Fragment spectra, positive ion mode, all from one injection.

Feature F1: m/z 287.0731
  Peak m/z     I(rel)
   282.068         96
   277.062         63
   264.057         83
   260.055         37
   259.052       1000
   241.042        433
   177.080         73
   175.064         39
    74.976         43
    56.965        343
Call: Likely metal adduct ion. Retention time: 96 s.

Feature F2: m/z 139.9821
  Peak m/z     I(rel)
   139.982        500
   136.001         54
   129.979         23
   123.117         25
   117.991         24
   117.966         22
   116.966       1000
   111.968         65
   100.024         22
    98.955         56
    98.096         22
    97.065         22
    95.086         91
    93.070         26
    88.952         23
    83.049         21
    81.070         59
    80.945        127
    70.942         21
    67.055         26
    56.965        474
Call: Likely inorganic or metal-containing ion. This scan alone may not settle the call. Retention time: 98 s.

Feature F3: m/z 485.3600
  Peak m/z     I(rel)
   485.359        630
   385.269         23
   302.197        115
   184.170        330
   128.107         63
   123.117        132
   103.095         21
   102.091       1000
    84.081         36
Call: [M+H]+ of C26H48N2O6, probably CC1(C)CC(OC(=O)CCC(=O)OC2CC(C)(C)N(CCO)C(C)(C)C2)CC(C)(C)N1CCO. Class: Piperidines. Retention time: 98 s.
Peaks:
102.091 C5H12NO+
123.117 C9H15+
128.107 C7H14NO+
184.170 C11H22NO+
302.197 C15H28NO5+
485.359 C26H49N2O6+ precursor
Chance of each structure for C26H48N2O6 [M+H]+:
CC1(C)CC(OC(=O)CCC(=O)OC2CC(C)(C)N(CCO)C(C)(C)C2)CC(C)(C)N1CCO, p=0.72
CCON1C(C)(C)CC(OC(=O)CCC(=O)OC2CC(C)(C)N(OCC)C(C)(C)C2)CC1(C)C, p=0.04
none of these, p=0.24

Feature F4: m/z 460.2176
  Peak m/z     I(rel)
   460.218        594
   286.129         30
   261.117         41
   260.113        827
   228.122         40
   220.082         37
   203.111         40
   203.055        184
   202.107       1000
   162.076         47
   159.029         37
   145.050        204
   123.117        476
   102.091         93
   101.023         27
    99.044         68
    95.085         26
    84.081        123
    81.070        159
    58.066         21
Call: Ion formula probably C21H34NO10+. Retention time: 103 s.
Peaks:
81.070 C6H9+
84.081 C5H10N+
99.044 C5H7O2+
102.091 C5H12NO+
123.117 C9H15+
145.050 C6H9O4+
162.076 C6H12NO4+
202.107 C9H16NO4+
203.055 C8H11O6+
260.113 C11H18NO6+
460.218 C21H34NO10+ precursor
Chance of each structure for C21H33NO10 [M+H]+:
CC1(C)CC(OC(=O)CCC(=O)O)CC(C)(C)N1CCOC(=O)CCC(=O)OCC(=O)O (in silico), p=0.11
none of these, p=0.89

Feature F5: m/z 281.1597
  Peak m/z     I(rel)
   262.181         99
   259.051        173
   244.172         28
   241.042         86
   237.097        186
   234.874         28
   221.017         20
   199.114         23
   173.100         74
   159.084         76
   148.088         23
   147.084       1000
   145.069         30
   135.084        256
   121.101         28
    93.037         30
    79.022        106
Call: The ion is C12H25O7+. This scan alone may not settle the call. Much of the strong signal is not assigned to this ion. Retention time: 100 s.

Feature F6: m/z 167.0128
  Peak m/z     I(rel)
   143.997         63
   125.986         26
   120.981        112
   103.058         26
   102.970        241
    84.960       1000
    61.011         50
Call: Likely calcium adduct ion: CaC5H7N2O2+. Retention time: 103 s.

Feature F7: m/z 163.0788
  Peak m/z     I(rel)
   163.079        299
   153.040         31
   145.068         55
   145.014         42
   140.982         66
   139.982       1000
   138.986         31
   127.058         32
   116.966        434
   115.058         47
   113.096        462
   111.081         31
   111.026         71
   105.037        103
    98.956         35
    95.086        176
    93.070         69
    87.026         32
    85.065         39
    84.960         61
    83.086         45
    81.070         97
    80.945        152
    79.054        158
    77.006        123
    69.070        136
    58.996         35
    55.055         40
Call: Ion formula probably C7H15O2S+. Another ion of the same compound would help confirm this. Retention time: 97 s.

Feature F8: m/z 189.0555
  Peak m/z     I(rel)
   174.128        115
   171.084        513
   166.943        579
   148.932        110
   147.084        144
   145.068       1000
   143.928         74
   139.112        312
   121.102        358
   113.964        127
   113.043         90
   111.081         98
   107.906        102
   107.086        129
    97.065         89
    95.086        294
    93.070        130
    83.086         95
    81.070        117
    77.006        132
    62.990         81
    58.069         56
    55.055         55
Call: Not annotated. Retention time: 95 s.

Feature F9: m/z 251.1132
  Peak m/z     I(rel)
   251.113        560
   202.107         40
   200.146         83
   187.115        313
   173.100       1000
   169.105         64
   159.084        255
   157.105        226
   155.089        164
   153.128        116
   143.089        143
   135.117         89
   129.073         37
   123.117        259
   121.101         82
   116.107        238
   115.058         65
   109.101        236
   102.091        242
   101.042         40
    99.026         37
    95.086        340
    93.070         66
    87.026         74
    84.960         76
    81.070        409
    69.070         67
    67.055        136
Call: Small ions: 81.070 C6H9+, 69.070 C5H9+, 67.055 C5H7+. Retention time: 105 s.

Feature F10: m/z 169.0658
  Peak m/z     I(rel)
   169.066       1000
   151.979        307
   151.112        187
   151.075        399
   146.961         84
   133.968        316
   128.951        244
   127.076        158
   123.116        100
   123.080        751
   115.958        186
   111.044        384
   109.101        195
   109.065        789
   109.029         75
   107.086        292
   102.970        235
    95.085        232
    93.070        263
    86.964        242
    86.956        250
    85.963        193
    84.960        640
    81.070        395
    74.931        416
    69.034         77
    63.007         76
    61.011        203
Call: The ion is C7H14NaOS+. Another ion of the same compound would help confirm this. Much of the strong signal is not assigned to this ion. Retention time: 102 s.

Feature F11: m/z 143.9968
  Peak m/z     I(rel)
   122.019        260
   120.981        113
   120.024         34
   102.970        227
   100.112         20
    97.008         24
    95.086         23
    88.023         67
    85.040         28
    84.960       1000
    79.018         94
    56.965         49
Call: Likely inorganic or metal-containing ion. Retention time: 104 s.

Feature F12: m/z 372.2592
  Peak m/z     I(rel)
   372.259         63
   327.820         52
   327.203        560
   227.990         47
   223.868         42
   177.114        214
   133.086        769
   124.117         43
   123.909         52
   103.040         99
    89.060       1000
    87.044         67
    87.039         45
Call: C16H38NO8+; most likely C16H34O8 as [M+NH4]+. No structure assigned. Class: Organooxygen compounds. Retention time: 102 s.
Peaks:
87.044 C4H7O2+
89.060 C4H9O2+
103.040 C4H7O3+
133.086 C6H13O3+
327.203 C14H31O8+ (loss of C2H7N)
372.259 C16H38NO8+ precursor
Chance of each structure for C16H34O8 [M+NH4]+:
CCOCCOCCOCCOCCOCCOCCOCCO, p=0.30
CCC(O)COCCOCCOCCOCCOCCOCCO, p=0.05
none of these, p=0.65

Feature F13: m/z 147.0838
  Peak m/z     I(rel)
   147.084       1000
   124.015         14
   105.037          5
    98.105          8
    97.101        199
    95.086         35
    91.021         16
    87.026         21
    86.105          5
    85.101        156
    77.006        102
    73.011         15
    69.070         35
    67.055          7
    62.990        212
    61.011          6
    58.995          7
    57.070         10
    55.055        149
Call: C7H15OS+; most likely C7H14OS as [M+H]+. No structure assigned. Retention time: 103 s.
Peaks:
55.055 C4H7+ (loss of C3H8OS)
57.070 C4H9+ (loss of C3H6OS)
62.990 CH3OS+ (loss of C6H12)
69.070 C5H9+ (loss of C2H6OS)
73.011 C3H5S+ (loss of C4H10O)
77.006 C2H5OS+ (loss of C5H10)
85.101 C6H13+ (loss of CH2OS)
87.026 C4H7S+ (loss of C3H8O)
91.021 C3H7OS+ (loss of C4H8)
95.086 C7H11+ (loss of H4OS)
97.101 C7H13+ (loss of H2OS)
147.084 C7H15OS+ precursor

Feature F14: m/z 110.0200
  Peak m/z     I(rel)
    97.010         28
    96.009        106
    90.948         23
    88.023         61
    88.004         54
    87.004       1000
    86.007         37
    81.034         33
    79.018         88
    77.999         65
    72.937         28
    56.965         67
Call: Likely magnesium adduct ion: MgC2H4N3O+. This scan alone may not settle the call. Retention time: 98 s.

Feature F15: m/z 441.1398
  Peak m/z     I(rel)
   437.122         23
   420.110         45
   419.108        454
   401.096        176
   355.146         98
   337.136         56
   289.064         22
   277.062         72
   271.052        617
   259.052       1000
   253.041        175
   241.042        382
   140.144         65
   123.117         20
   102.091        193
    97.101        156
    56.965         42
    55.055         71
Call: Small ions: 140.144 C9H18N+, 97.101 C7H13+, 55.055 C4H7+. Retention time: 97 s.

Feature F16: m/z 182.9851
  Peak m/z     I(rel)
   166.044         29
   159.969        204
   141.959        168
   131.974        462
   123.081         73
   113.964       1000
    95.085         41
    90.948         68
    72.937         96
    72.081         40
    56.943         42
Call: Likely inorganic or metal-containing ion. Retention time: 95 s.

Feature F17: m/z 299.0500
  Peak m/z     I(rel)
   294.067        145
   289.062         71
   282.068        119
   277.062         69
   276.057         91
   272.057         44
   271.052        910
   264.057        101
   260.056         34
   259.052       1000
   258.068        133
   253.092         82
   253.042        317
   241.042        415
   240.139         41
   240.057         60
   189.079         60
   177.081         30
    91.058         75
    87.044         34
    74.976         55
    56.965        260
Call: Likely metal adduct ion. Retention time: 95 s.

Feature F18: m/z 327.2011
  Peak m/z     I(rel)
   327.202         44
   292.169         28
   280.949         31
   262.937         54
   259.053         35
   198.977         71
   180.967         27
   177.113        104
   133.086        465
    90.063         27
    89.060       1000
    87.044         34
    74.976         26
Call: [M+H]+ of C14H30O8, probably heptaethylene glycol, OCCOCCOCCOCCOCCOCCOCCO. Retention time: 101 s.
Peaks:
89.060 C4H9O2+
133.086 C6H13O3+
177.113 C8H17O4+
327.202 C14H31O8+ precursor
Chance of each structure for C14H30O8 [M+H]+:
heptaethylene glycol, OCCOCCOCCOCCOCCOCCOCCO, p=0.71
none of these, p=0.29

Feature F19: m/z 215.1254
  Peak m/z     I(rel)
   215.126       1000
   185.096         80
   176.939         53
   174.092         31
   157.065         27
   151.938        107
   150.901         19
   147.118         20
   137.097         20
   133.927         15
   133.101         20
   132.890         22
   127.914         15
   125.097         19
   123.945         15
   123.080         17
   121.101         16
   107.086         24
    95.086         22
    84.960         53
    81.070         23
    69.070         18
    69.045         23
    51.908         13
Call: Small ions: 69.045 C3H5N2+. Retention time: 100 s.

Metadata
Source given for the study: environmental samples
Acquired on: Q Exactive
Preparation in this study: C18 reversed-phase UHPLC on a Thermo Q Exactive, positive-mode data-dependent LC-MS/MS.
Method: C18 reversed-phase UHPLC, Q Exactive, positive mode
Dataset: EMP 500 Metabolomics
Tags: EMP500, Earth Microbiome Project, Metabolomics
